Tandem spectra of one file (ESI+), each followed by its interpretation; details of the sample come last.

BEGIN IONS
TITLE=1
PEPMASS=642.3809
86.096 12 C5H12N+
87.099 6
101.071 5 C4H9N2O+
120.079 7
130.089 6
169.131 6
187.111 20 C13H15O+
187.142 7
196.146 6
197.129 9
201.123 10 C9H17N2O3+
211.109 6
214.087 7
214.157 19
215.139 10 C10H19N2O3+
225.124 12 C11H17N2O3+
227.102 6 C10H15N2O4+
229.121 10 C13H15N3O+•
229.159 7 C16H21O+
242.152 21
263.140 6 C14H19N2O3+
281.162 7
325.189 30
326.172 10 C16H20N7O+
343.196 12
414.232 6
420.257 7 C16H34N7O6+
438.268 15
456.283 32
624.370 7 C29H50N7O8+ (H2O lost)
639.266 8
639.340 16
640.312 8
640.354 13
640.798 6
642.380 100 C29H52N7O9+ (precursor)
END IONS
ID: Tentative composition C29H52N7O9+. This scan alone may not settle the call. Estimated probability 0.57. Observed at 2.9 min.

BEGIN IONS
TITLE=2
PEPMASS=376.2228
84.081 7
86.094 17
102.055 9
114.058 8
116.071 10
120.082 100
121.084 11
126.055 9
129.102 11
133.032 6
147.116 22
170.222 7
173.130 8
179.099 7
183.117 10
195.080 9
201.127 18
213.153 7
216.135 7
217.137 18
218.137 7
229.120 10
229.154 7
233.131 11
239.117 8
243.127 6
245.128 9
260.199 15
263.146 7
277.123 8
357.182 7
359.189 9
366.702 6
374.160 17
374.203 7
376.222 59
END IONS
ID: Tentative composition C20H30N3O4+. This scan alone may not settle the call. Observed at 2.9 min.

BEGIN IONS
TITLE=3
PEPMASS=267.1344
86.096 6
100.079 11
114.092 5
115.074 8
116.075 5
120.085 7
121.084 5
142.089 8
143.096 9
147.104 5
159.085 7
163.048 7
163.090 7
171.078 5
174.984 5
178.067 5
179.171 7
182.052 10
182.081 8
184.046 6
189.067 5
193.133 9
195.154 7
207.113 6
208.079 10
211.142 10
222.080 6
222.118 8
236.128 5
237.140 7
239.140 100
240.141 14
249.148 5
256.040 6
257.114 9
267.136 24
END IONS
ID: Losses from the precursor: CO to 239.140. Low-mass fragments fit 86.096 C5H12N+. Observed at 2.9 min.

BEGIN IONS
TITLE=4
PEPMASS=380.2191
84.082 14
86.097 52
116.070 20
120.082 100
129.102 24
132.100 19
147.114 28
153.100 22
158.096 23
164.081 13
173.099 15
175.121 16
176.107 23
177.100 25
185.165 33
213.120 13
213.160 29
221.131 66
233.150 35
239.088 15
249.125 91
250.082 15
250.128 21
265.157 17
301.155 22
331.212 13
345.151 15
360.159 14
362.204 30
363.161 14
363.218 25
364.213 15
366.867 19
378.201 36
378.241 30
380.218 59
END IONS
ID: Ion C19H30N3O5+, likely [M+H]+ of C19H29N3O5; structure open. Observed at 2.9 min.

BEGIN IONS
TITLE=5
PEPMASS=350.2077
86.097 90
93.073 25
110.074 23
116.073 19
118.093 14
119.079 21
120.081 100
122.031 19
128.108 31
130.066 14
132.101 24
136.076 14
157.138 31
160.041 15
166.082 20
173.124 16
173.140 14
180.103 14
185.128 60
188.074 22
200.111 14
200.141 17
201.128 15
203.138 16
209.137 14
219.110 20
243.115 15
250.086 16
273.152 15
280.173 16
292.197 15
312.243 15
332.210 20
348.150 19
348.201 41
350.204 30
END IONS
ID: Ion C18H28N3O4+, likely [M+H]+ of C18H27N3O4; structure open. Observed at 2.9 min.

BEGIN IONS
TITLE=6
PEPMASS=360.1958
85.083 6
86.097 41 C5H12N+
104.051 17
116.072 8
120.081 12 C8H10N+
130.072 8
132.104 12
136.077 15
158.093 7 C6H12N3O2+
197.128 8 C10H17N2O2+
199.180 19 C11H23N2O+
200.184 7
201.111 8
212.071 6
213.067 5
215.122 6 C10H19N2OS+
215.138 8 C10H19N2O3+
227.176 30 C12H23N2O2+
229.101 12 C10H17N2O2S+
229.156 100 C14H19N3+•
230.157 14
243.123 12
245.129 7
245.189 6
259.165 5 C12H23N2O4+
265.154 6 C14H21N2O3+ (C2H9NOS lost)
267.135 8
310.179 6 C12H28N3O4S+ (C4H2 lost)
316.197 7
342.203 8
344.659 6
353.202 8
358.163 8
358.187 7
358.258 10
360.197 62 C16H30N3O4S+ (precursor)
END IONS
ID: Ion C16H30N3O4S+, likely [M+H]+ of C16H29N3O4S; structure open. Estimated probability 0.76. Observed at 2.9 min.
Candidates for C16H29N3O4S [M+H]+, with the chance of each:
  Met-Pro-Ile, CCC(C)C(NC(=O)C1CCCN1C(=O)C(N)CCSC)C(=O)O (0.15)
  Met-Pro-Leu, CSCCC(N)C(=O)N1CCCC1C(=O)NC(CC(C)C)C(=O)O (0.05)
  not listed (0.80)

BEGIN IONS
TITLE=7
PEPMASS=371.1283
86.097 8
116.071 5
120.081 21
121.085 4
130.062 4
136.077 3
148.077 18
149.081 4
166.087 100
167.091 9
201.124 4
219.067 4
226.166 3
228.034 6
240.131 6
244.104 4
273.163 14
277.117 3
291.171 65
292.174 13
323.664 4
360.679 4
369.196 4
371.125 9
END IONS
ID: Losses from the precursor: SO3 to 291.171. Low-mass fragments fit 120.081 C8H10N+, 116.071 C5H10NO2+, 86.097 C5H12N+. Observed at 3.0 min.

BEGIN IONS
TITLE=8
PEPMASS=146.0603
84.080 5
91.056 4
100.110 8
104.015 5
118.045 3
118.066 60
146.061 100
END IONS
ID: Tentative composition C9H8NO+. Observed at 3.0 min.

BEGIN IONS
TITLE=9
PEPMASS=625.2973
120.081 19 C8H10N+
127.040 2
136.077 7 C8H10NO+
145.061 4 C5H9N2O3+
177.102 4 C10H13N2O+
187.108 61 C8H15N2O3+
188.109 3
207.112 5
213.126 2
217.100 6 C17H13+
217.131 2
229.156 15
235.109 4
245.129 3 C14H17N2O2+
249.122 3
264.135 3
274.120 14
275.123 2
277.108 2
282.185 3 C19H24NO+
292.134 6 C19H18NO2+
334.176 4 C17H24N3O4+
411.203 9
412.202 2
439.198 21
440.202 3
536.256 4
614.783 2
621.805 3
622.036 4
622.288 5
622.326 5
622.821 4
623.033 2
623.300 10
625.297 100 C31H41N6O8+ (precursor)
END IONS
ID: Tentative composition C31H41N6O8+. This scan alone may not settle the call. Estimated probability 0.76. Observed at 3.0 min.

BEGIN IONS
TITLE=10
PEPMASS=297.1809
86.096 9 C5H12N+
90.054 3
99.064 4
111.050 4
111.076 4
120.081 17 C8H10N+
121.030 4
126.099 4
129.054 4
130.085 4 C6H12NO2+
144.076 5
154.123 44 C9H16NO+
157.107 6
159.091 4
177.112 6
181.163 5
182.117 100 C10H16NO2+
183.122 6
187.106 4
194.050 5
205.122 5 C13H17O2+ (C2H8N2O2 lost)
213.126 5
227.202 4
237.167 4
249.105 4
250.150 6
251.145 4
252.113 4
263.139 4
280.199 4
297.182 12 C15H25N2O4+ (precursor)
END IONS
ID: Tentative composition C15H25N2O4+. Estimated probability 0.79. Observed at 3.0 min.

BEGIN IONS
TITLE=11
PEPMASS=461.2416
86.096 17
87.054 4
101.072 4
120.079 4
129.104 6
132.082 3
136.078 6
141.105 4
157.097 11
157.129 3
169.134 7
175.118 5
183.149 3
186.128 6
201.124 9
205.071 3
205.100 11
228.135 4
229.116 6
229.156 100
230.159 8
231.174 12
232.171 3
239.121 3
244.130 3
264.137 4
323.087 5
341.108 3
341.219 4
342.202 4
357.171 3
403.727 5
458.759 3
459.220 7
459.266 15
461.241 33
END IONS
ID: Ion formula C20H37N4O6S+; adduct and structure open. This scan alone may not settle the call. Observed at 3.0 min.

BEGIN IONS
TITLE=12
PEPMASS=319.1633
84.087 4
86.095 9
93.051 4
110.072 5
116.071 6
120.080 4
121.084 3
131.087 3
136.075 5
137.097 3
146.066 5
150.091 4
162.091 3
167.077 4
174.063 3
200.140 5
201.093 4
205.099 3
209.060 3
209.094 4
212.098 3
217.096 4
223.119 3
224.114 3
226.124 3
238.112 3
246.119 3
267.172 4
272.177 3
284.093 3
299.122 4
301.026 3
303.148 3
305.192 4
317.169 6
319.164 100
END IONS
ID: Tentative composition C15H24N2NaO4+. This ion alone may not settle the call. Observed at 3.0 min.

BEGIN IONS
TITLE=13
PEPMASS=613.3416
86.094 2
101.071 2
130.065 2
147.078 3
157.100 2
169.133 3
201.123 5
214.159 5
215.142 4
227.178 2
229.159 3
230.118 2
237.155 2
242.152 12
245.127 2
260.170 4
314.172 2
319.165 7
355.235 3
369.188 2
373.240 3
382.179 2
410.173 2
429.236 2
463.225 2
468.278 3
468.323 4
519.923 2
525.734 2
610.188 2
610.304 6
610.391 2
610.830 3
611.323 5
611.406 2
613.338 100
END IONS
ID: Tentative composition C26H54NaO14+. This ion alone may not settle the call. Observed at 3.0 min.

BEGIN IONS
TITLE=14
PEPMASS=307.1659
79.020 6
86.098 29
88.035 6
118.065 8 C8H8N+
124.079 8
126.092 9 C7H12NO+
130.049 10 C5H8NO3+
135.125 6
136.078 28
137.081 12
138.092 38
143.116 6
150.056 6
152.070 15 C8H10NO2+
164.071 100 C9H10NO2+
165.075 7
180.102 20 C10H14NO2+
181.107 9
182.077 25
216.119 6
221.145 7
224.073 8
225.133 6
231.116 7
250.107 6 C13H16NO4+ (C3H7N lost)
263.166 7
263.238 7
266.080 6
267.120 8
270.150 9
273.190 7
278.124 8
288.148 8
289.155 20 C16H21N2O3+ (H2O lost)
291.167 17
305.212 8
END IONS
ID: Tentative composition C16H23N2O4+. Estimated probability 0.59. Observed at 3.0 min.

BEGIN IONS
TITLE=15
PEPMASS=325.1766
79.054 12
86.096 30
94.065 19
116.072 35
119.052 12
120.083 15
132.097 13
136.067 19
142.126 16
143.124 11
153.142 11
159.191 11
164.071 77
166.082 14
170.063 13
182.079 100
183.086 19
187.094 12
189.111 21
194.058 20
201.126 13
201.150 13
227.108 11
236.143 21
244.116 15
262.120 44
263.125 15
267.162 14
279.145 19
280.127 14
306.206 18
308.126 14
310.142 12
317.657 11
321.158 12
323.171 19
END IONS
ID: Tentative composition C16H25N2O5+. This ion alone may not settle the call. Observed at 3.1 min.

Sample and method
Species: Mus musculus
Instrument: maXis
Preparation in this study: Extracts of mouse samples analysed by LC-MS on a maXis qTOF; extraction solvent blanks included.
Model: STAM
Genotype: Cd8a knockout
Data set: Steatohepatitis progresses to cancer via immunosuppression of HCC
